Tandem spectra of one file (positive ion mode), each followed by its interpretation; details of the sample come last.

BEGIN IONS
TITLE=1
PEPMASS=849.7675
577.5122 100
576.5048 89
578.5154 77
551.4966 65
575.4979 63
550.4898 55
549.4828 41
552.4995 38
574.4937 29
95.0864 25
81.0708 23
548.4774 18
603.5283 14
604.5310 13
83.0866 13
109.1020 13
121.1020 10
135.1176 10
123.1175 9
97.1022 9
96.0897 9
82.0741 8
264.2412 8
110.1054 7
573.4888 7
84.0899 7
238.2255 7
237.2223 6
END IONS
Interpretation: Best ion formula, uncertain: C52H101N2O6+. Another ion of the same compound would help confirm this. (p = 0.79). Observed at 988 s. Collision energy 25.
Annotated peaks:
- 81.0708 = C6H9+
- 83.0866 = C6H11+
- 95.0864 = C7H11+
- 97.1022 = C7H13+
- 109.1020 = C8H13+
- 121.1020 = C9H13+
- 123.1175 = C9H15+
- 135.1176 = C10H15+
- 237.2223 = C16H29O+
- 550.4898 = C34H64NO4+
- 573.4888 = C32H65N2O6+
- 575.4979 = C36H65NO4+•
- 576.5048 = C36H66NO4+
- 577.5122 = C36H67NO4+•
- 603.5283 = C38H69NO4+•

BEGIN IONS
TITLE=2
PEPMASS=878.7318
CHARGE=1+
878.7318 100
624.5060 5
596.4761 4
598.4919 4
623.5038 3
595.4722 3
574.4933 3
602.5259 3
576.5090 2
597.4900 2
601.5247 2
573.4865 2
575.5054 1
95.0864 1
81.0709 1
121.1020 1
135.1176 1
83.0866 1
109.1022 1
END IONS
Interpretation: Composition C55H98NaO6+; not identified further. The selected precursor is its M+1 isotope peak. Observed at 988 s. Collision energy 25.

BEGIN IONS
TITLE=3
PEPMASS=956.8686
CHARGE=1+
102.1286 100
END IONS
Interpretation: Best ion formula, uncertain: C61H114NO6+. (p = 0.88). Observed at 988 s. Collision energy 25.

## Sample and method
Sample origin: Mus musculus
MS platform: Thermo Q Exactive Plus Orbitrap
Genotype: LBP overexpression knock-in (LBP KI/KI)
Method: positive mode, reversed phase C18
Treatment: high-fat diet
Time: 16 weeks
Material: liver
Run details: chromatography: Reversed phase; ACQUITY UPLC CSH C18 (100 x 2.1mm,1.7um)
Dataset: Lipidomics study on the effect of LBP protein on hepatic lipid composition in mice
